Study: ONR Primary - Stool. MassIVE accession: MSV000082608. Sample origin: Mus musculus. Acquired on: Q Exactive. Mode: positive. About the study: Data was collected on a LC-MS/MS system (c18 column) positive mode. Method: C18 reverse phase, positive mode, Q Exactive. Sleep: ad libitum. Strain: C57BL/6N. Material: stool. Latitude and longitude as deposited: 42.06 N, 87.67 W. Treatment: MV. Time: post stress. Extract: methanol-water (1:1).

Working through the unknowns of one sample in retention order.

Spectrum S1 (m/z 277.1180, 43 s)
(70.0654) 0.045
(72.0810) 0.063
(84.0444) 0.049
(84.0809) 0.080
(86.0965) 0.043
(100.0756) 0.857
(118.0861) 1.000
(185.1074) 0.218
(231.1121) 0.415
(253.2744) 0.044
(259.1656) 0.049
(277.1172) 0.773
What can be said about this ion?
Likely formula C14H16N2O4 ([M+H]+, ion C14H17N2O4+). A better scan would help confirm this. Estimated probability 0.89.
Fragment ions: 277.1172 precursor; 231.1121 C13H15N2O2+ (loss of CH2O2); 185.1074 C12H13N2+ (loss of C2H4O4); 118.0861 C5H12NO2+ (loss of C9H5NO2); 100.0756 C5H10NO+ (loss of C9H7NO3); 86.0965 C5H12N+ (loss of C9H5NO4); 84.0809 C5H10N+ (loss of C9H7NO4); 84.0444 C4H6NO+ (loss of C10H11NO3); 72.0810 C4H10N+; 70.0654 C4H8N+

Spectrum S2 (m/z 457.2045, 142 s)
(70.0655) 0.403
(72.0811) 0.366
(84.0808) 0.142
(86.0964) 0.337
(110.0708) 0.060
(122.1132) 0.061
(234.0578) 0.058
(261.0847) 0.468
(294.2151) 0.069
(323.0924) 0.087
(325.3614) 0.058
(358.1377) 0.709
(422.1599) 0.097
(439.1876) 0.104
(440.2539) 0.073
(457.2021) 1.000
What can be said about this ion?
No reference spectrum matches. No confident formula. By mass alone: 110.0708 C5H8N3+, 86.0964 C5H12N+, 84.0808 C5H10N+, 72.0811 C4H10N+, 70.0655 C4H8N+.

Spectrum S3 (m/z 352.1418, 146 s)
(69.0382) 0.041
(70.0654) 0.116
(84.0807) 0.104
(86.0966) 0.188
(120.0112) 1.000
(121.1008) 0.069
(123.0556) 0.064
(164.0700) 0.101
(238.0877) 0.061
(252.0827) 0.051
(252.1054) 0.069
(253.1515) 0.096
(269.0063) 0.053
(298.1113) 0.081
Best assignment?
Likely formula C14H25NO7S ([M+H]+, ion C14H26NO7S+). A better scan would help confirm this. Estimated probability 0.72.
Fragment ions: 298.1113 C14H20NO4S+ (loss of 3 H2O); 252.1054 C13H18NO2S+ (loss of CH8O5); 164.0700 C9H10NO2+ (loss of C5H16O5S); 121.1008 C9H13+; 120.0112 C3H6NO2S+; 86.0966 C5H12N+; 84.0807 C5H10N+; 70.0654 C4H8N+

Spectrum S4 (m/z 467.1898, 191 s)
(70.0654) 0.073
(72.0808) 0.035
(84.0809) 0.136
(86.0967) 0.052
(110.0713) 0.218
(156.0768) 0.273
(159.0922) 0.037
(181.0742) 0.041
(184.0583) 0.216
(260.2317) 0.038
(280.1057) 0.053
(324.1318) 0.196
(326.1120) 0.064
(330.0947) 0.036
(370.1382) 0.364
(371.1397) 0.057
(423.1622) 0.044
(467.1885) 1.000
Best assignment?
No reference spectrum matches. No confident formula. By mass alone: 159.0922 C10H11N2+, 156.0768 C6H10N3O2+, 110.0713 C5H8N3+, 86.0967 C5H12N+, 84.0809 C5H10N+, 72.0808 C4H10N+, 70.0654 C4H8N+.

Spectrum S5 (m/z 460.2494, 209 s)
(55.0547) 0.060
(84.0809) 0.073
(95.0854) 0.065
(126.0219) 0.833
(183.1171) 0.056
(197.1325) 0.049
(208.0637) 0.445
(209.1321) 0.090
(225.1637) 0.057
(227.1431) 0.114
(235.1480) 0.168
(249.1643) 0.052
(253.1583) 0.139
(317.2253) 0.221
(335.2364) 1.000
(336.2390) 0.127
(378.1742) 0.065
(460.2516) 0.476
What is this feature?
Best ion formula, uncertain: C26H38NO4S+. Estimated probability 0.53.
Fragment ions: 460.2516 precursor; 378.1742 C20H28NO4S+ (loss of C6H10); 335.2364 C24H31O+ (loss of C2H7NO3S); 317.2253 C24H29+ (loss of C2H9NO4S); 253.1583 C18H21O+; 249.1643 C19H21+; 235.1480 C18H19+; 227.1431 C16H19O+; 225.1637 C17H21+; 209.1321 C16H17+; 208.0637 C7H14NO4S+; 197.1325 C15H17+; 183.1171 C14H15+; 126.0219 C2H8NO3S+; 95.0854 C7H11+; 84.0809 C5H10N+; 55.0547 C4H7+

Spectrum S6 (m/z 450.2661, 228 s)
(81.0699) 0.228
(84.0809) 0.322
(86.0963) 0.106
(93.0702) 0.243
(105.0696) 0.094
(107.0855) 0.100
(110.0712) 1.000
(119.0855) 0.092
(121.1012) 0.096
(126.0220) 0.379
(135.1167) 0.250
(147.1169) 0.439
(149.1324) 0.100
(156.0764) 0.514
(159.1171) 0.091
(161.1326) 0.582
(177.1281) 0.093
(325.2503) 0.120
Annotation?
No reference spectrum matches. No confident formula. By mass alone: 161.1326 C12H17+, 159.1171 C12H15+, 156.0764 C6H10N3O2+, 149.1324 C11H17+, 147.1169 C11H15+, 135.1167 C10H15+, 121.1012 C9H13+, 119.0855 C9H11+, 110.0712 C5H8N3+, 107.0855 C8H11+, 105.0696 C8H9+, 93.0702 C7H9+, 86.0963 C5H12N+, 84.0809 C5H10N+, 81.0699 C6H9+.

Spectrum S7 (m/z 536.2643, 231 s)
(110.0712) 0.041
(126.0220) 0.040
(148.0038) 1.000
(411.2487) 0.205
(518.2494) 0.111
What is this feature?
Tentatively CC(CCC(=O)NCCS(=O)(=O)O)C1CCC2C3C(O)CC4CC(O)CCC4(C)C3CC(=O)C12C or a related isomer (C26H43NO7S, [M+Na]+). Estimated probability 0.62.
Fragment ions: 411.2487 C24H36NaO4+ (loss of C2H7NO3S); 126.0220 C2H8NO3S+

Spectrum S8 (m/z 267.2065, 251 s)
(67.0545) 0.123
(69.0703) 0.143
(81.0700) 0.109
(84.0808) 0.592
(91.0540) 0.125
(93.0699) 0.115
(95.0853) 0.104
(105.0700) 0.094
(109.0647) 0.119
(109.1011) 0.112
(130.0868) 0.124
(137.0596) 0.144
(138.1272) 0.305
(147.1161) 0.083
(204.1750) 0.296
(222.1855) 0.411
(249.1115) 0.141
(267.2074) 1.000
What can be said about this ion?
Likely formula C15H26N2O2 ([M+H]+, ion C15H27N2O2+). Estimated probability 0.78.
Fragment ions: 267.2074 precursor; 222.1855 C14H24NO+ (loss of CH3NO); 204.1750 C14H22N+ (loss of CH5NO2); 147.1161 C11H15+ (loss of C4H12N2O2); 138.1272 C9H16N+ (loss of C6H11NO2); 137.0596 C8H9O2+ (loss of C7H18N2); 130.0868 C6H12NO2+ (loss of C9H15N); 109.1011 C8H13+ (loss of C7H14N2O2); 109.0647 C7H9O+ (loss of C8H18N2O); 105.0700 C8H9+ (loss of C7H18N2O2); 95.0853 C7H11+ (loss of C8H16N2O2); 93.0699 C7H9+ (loss of C8H18N2O2); 91.0540 C7H7+ (loss of C8H20N2O2); 84.0808 C5H10N+ (loss of C10H17NO2); 81.0700 C6H9+ (loss of C9H18N2O2); 69.0703 C5H9+ (loss of C10H18N2O2); 67.0545 C5H7+

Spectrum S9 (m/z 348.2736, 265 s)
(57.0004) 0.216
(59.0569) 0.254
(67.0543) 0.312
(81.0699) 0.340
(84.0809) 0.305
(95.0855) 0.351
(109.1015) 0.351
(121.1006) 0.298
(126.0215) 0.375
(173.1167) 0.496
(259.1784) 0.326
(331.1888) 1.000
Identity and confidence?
Best ion formula, uncertain: C18H38NO5+. A better scan would help confirm this. Estimated probability 0.73.
Fragment ions: 173.1167 C9H17O3+ (loss of C9H21NO2); 121.1006 C9H13+; 109.1015 C8H13+; 95.0855 C7H11+; 84.0809 C5H10N+; 81.0699 C6H9+; 67.0543 C5H7+

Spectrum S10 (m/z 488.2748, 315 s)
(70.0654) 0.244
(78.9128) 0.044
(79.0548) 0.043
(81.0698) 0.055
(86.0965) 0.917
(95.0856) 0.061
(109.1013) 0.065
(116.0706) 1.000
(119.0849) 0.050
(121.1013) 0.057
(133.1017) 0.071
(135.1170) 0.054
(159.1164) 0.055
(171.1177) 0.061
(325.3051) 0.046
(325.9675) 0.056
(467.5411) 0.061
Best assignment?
Likely formula C26H37N3O6 ([M+H]+, ion C26H38N3O6+). Estimated probability 0.78.
Fragment ions: 171.1177 C13H15+; 159.1164 C12H15+; 135.1170 C10H15+; 133.1017 C10H13+; 121.1013 C9H13+; 119.0849 C9H11+; 116.0706 C5H10NO2+; 109.1013 C8H13+; 95.0856 C7H11+; 86.0965 C5H12N+; 81.0698 C6H9+; 79.0548 C6H7+; 70.0654 C4H8N+
Possible structures for C26H37N3O6 [M+H]+ (probability): CCC(C)C(NC(=O)C(=O)Cc1ccccc1)C(=O)NC(C(=O)N1CCCC1C(=O)O)C(C)CC (in silico) (0.09); CCC(C)C(NC(=O)C(CC(C)C)NC(=O)C(=O)Cc1ccccc1)C(=O)N1CCCC1C(=O)O (in silico) (0.03); something else (0.88)

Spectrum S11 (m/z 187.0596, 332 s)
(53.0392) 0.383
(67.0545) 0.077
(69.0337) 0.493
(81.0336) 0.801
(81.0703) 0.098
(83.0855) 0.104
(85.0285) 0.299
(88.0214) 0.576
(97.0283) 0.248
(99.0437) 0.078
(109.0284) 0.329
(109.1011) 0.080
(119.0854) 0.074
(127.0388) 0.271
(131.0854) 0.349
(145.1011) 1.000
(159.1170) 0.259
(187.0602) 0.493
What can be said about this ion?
Best ion formula, uncertain: C8H11O5+. Estimated probability 0.78.
Fragment ions: 187.0602 precursor; 127.0388 C6H7O3+ (loss of C2H4O2); 109.0284 C6H5O2+ (loss of C2H6O3); 99.0437 C5H7O2+ (loss of C3H4O3); 97.0283 C5H5O2+ (loss of C3H6O3); 85.0285 C4H5O2+ (loss of C4H6O3); 81.0703 C6H9+ (loss of C2H2O5); 81.0336 C5H5O+ (loss of C3H6O4); 69.0337 C4H5O+ (loss of C4H6O4); 67.0545 C5H7+ (loss of C3H4O5); 53.0392 C4H5+ (loss of C4H6O5)
Possible structures for C8H12O6 [M+H-H2O]+ (probability): CC(=O)OC1C2OCC(O2)C(O)C1O (0.09); CC(=O)OC1C(O)C2COC(O2)C1O (0.09); something else (0.82)

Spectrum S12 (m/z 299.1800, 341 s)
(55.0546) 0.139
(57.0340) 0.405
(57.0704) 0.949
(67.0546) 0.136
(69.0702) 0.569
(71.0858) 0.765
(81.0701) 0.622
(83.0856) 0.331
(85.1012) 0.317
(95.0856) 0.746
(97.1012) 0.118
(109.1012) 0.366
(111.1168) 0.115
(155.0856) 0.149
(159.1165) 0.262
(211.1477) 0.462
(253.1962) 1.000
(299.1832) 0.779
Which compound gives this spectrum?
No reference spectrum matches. No confident formula. By mass alone: 155.0856 C12H11+, 111.1168 C8H15+, 109.1012 C8H13+, 97.1012 C7H13+, 95.0856 C7H11+, 85.1012 C6H13+, 83.0856 C6H11+, 81.0701 C6H9+, 71.0858 C5H11+, 69.0702 C5H9+, 67.0546 C5H7+, 57.0704 C4H9+, 57.0340 C3H5O+, 55.0546 C4H7+.

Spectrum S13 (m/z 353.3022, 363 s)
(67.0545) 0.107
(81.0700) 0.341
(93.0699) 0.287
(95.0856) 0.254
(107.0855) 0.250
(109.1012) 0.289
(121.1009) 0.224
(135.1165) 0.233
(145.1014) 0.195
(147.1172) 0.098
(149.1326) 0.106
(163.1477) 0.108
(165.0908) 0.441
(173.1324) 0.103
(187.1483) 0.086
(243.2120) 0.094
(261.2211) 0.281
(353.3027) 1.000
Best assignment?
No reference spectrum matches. No confident formula. By mass alone: 149.1326 C11H17+, 147.1172 C11H15+, 145.1014 C11H13+, 135.1165 C10H15+, 121.1009 C9H13+, 109.1012 C8H13+, 107.0855 C8H11+, 95.0856 C7H11+, 93.0699 C7H9+, 81.0700 C6H9+, 67.0545 C5H7+.
